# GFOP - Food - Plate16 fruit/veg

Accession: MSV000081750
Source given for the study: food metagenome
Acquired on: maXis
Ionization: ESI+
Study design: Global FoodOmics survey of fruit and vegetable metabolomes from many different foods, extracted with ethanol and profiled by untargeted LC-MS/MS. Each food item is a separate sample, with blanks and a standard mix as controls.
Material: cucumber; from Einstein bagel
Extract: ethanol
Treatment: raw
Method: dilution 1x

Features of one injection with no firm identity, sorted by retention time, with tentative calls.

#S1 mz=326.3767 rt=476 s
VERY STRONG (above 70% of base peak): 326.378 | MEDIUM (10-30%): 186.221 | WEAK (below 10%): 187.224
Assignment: Didecyl-dimethylammonium, CCCCCCCCCC[N+](C)(C)CCCCCCCCCC or a close isomer (C22H48N, [M]+). Class: Organonitrogen compounds.
Possible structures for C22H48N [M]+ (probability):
- 96% Didecyl-dimethylammonium, CCCCCCCCCC[N+](C)(C)CCCCCCCCCC
- 4% something else
Peaks:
- 186.221: C12H28N+ loss of C10H20
- 326.378: C22H48N+ precursor

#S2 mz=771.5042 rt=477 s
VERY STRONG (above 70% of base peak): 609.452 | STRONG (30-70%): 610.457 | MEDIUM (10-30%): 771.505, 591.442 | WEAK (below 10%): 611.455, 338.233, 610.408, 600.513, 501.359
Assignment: Losses from the precursor: C6H10O5 to 609.452, C6H12O6 to 591.442.

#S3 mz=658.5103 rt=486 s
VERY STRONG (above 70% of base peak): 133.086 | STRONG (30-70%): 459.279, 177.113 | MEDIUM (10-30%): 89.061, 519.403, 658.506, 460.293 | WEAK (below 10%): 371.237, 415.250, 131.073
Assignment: Likely formula C33H68O11 ([M+NH4]+, ion C33H72NO11+). Class: Organooxygen compounds.
Possible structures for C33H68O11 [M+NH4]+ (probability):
- 13% CCCCCCCCCCCC(C)OCCOCCOCCOCCOCCOCCOCCOCCOCCOCCO
- 11% C13-Alcohol-10-ethoxylate, CCCCCCCCCCCCCOCCOCCOCCOCCOCCOCCOCCOCCOCCOCCO
- 76% something else
Peaks:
- 89.061: C4H9O2+
- 133.086: C6H13O3+
- 177.113: C8H17O4+
- 459.279: C20H43O11+ loss of C13H29N
- 658.506: C33H72NO11+ precursor

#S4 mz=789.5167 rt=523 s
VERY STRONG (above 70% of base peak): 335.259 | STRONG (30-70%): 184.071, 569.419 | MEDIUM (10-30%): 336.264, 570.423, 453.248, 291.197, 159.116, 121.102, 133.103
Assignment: Small ions: 159.116 C12H15+, 121.102 C9H13+.

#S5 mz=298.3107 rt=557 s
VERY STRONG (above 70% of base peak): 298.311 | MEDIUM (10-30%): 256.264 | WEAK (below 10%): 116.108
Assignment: Likely formula C19H39NO ([M+H]+, ion C19H40NO+).
Peaks:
- 256.264: C16H34NO+ loss of C3H6
- 298.311: C19H40NO+ precursor

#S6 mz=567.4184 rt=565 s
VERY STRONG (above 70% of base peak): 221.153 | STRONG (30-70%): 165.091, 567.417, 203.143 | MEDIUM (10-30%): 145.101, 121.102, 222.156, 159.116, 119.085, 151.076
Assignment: Likely formula C40H54O2 ([M+H]+, ion C40H55O2+). Class: Prenol lipids.
Possible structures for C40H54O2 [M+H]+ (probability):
- 7% Diatoxanthin, CC(C#CC1=C(C)CC(O)CC1(C)C)=CC=CC(C)=CC=CC=C(C)C=CC=C(C)C=CC1=C(C)CC(O)CC1(C)C
- 3% CC(C#CC1=C(C)CCCC1(C)C)=CC=CC(C)=CC=CC=C(C)C=CC=C(C)C=CC12OC(CC1(C)C)CC2(C)O (in silico)
- 90% something else
Peaks:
- 119.085: C9H11+
- 145.101: C11H13+
- 151.076: C9H11O2+
- 159.116: C12H15+
- 165.091: C10H13O2+
- 203.143: C14H19O+
- 221.153: C14H21O2+
- 567.417: C40H55O2+ precursor

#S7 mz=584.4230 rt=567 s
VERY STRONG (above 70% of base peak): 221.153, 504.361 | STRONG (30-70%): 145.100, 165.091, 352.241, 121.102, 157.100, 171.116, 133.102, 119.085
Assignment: Small ions: 133.102 C10H13+, 121.102 C9H13+.

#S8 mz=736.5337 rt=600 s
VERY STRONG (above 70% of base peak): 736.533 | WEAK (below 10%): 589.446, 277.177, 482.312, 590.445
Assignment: A weak lead: HexCer 34:2;O3, C40H75NO9, [M+Na]+. This ion alone may not settle the call.
Peaks:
- 277.177: C15H26NaO3+
- 482.312: C26H44NO7+
- 589.446: C34H62NaO6+ loss of C6H13NO3
- 736.533: C40H75NNaO9+ precursor

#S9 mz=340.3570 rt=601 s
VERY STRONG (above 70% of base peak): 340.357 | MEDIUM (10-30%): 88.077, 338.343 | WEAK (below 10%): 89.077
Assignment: Best ion formula, uncertain: C22H46NO+.

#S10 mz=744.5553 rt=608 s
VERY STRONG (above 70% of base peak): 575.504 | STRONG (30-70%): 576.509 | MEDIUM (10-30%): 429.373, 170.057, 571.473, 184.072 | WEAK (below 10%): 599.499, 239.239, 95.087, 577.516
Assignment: Likely formula C41H78NO8P ([M+H]+, ion C41H79NO8P+). Class: Glycerophospholipids.
Possible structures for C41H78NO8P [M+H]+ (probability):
- 26% CCCCCC=CCC=CCCCCCCCC(=O)OCC(COP(=O)(O)OCCN(C)C)OC(=O)CCCCCCCCCCCCCCC
- 20% CCCCCC=CCC=CCCCCCCCC(=O)OC(COC(=O)CCCCCCCCCCCCCCC)COP(=O)(O)OCCN(C)C
- 4% CCCCC=CCCCCCCCC(=O)OCC(COP(=O)(O)OCCN(C)C)OC(=O)CCCCCCCCCC=CCCCCCCCC
- 50% something else
Peaks:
- 170.057: C4H13NO4P+
- 184.072: C5H15NO4P+
- 429.373: C29H49O2+
- 575.504: C37H67O4+ loss of C4H12NO4P

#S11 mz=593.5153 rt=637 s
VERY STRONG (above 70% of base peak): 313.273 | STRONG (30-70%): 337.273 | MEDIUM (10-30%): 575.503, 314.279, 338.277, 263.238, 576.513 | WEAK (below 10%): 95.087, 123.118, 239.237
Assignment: Best ion formula, uncertain: C37H69O5+.
Peaks:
- 239.237: C16H31O+
- 263.238: C18H31O+
- 313.273: C19H37O3+
- 337.273: C21H37O3+
- 575.503: C37H67O4+ loss of H2O
- 576.513: C37H68O4+•

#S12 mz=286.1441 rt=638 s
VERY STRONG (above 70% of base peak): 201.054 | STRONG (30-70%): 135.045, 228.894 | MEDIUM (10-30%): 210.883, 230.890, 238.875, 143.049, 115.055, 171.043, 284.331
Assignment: Ion formula C17H20NO3+; adduct and structure open.

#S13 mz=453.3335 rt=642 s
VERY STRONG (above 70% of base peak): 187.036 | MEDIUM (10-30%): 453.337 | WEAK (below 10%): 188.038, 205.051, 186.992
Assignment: Best ion formula, uncertain: C28H46NaO3+.
Possible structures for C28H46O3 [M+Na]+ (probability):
- 11% Cc1c(O)cc2c(c1C=O)OC(C)(CCCC(C)CCCC(C)CCCC(C)C)CC2
- 10% Cc1cc(O)c(C=O)c2c1OC(C)(CCCC(C)CCCC(C)CCCC(C)C)CC2
- 6% CC(=O)c1c(O)ccc2c1OC(C)(CCCC(C)CCCC(C)CCCC(C)C)CC2
- 4% CC(=O)c1cc2c(cc1O)OC(C)(CCCC(C)CCCC(C)CCCC(C)C)CC2
- 69% something else
Peaks:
- 187.036: C9H8NaO3+
- 453.337: C28H46NaO3+ precursor

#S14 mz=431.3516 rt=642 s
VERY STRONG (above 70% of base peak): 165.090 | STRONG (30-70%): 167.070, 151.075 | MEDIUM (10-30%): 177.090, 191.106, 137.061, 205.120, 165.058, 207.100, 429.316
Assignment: No annotation.

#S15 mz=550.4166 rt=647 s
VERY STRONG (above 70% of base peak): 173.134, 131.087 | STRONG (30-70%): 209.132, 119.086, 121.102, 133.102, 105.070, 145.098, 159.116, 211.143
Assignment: Small ions: 159.116 C12H15+, 121.102 C9H13+, 119.086 C9H11+, 105.070 C8H9+.

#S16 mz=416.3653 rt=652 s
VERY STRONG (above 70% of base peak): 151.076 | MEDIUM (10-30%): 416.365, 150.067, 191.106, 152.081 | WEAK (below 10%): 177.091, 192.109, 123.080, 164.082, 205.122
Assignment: Tentative formulas, best first: C24H51NO2P+ 0.13.

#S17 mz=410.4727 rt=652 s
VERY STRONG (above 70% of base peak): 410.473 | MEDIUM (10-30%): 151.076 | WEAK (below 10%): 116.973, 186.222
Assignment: Best ion formula, uncertain: C28H60N+.

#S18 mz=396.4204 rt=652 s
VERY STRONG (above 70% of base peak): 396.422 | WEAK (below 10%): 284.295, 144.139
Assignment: Best ion formula, uncertain: C26H54NO+. A better scan would help confirm this.
Possible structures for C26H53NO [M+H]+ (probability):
- 15% N-octadecyloctanamide, CCCCCCCCCCCCCCCCCCNC(=O)CCCCCCC
- 85% something else
Peaks:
- 144.139: C8H18NO+
- 284.295: C18H38NO+ loss of C8H16
- 396.422: C26H54NO+ precursor

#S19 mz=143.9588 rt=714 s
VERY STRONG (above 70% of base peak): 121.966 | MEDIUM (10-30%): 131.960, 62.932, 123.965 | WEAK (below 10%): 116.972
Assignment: Likely inorganic or metal-containing ion.

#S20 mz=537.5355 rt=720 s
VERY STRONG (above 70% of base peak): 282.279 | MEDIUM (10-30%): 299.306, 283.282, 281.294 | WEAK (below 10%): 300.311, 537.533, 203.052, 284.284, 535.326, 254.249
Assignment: Tentatively N-[2-(hexadecanoylamino)ethyl]hexadecanamide, CCCCCCCCCCCCCCCC(=O)NCCNC(=O)CCCCCCCCCCCCCCC or a related isomer (C34H68N2O2, [M+H]+). Class: Fatty Acyls.
Possible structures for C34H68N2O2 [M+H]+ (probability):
- 68% N-[2-(hexadecanoylamino)ethyl]hexadecanamide, CCCCCCCCCCCCCCCC(=O)NCCNC(=O)CCCCCCCCCCCCCCC
- 32% something else
Peaks:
- 281.294: C18H37N2+
- 282.279: C18H36NO+
- 299.306: C18H39N2O+
- 537.533: C34H69N2O2+ precursor

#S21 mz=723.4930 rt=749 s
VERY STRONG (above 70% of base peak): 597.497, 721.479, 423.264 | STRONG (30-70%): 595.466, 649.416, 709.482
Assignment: Ion formula C39H73NaO8P+; adduct and structure open. A better scan would help confirm this.

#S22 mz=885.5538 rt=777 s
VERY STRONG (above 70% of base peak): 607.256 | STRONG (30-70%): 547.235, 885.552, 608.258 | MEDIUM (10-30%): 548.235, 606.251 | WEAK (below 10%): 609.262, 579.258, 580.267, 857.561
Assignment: Likely formula C55H72N4O6 ([M+H]+, ion C55H73N4O6+). Class: Tetrapyrroles and derivatives.
Possible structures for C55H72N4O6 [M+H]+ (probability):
- 30% C=CC1=C(C)C2=NC1=CC1=NC(=C(CC)C1=CO)C=c1[nH]c3c(c1C)C(=O)C(C(=O)OC)C=3C1=NC(=C2)C(C)C1CCC(=O)OCC=C(C)CCCC(C)CCCC(C)CCCC(C)C
- 7% C=CC1=C(C)C2=NC1=CC1=NC(=CC3=NC4=C(C5=NC(=C2)C(C)C5CCC(=O)OCC=C(C)CCCC(C)CCCC(C)CCCC(C)C)C(O)(C(=O)OC)C(=O)C4=C3C)C(CC)=C1C
- 4% C=CC1=C2C=C3N=C(C=c4[nH]c5c(c4C)C(=O)C(C(=O)OC)C=5C4=NC(=CC(=N2)C1=CO)C(C)C4CCC(=O)OCC=C(C)CCCC(C)CCCC(C)CCCC(C)C)C(CC)=C3C
- 59% something else
Peaks:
- 547.235: C33H31N4O4+
- 579.258: C34H35N4O5+
- 580.267: C36H38NO6+
- 606.251: C35H34N4O6+•
- 607.256: C35H35N4O6+
- 857.561: C54H73N4O5+ loss of CO
- 885.552: C55H73N4O6+ precursor

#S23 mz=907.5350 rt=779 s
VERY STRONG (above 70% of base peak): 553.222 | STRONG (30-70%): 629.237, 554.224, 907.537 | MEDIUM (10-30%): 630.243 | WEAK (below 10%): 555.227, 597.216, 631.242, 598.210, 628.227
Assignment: Best ion formula, uncertain: C55H72N4NaO6+.
Possible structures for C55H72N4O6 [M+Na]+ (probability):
- 13% Pheophytin-b, C=Cc1c(C)c2cc3nc(c4c5[nH]c(cc6nc(cc1[nH]2)C(C=O)=C6CC)c(C)c5C(=O)C4C(=O)OC)C(CCC(=O)OCC=C(C)CCCC(C)CCCC(C)CCCC(C)C)C3C
- 87% something else

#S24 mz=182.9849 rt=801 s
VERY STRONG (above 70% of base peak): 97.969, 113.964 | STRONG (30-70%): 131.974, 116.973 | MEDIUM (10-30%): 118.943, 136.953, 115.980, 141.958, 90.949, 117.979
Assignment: Likely inorganic or metal-containing ion.
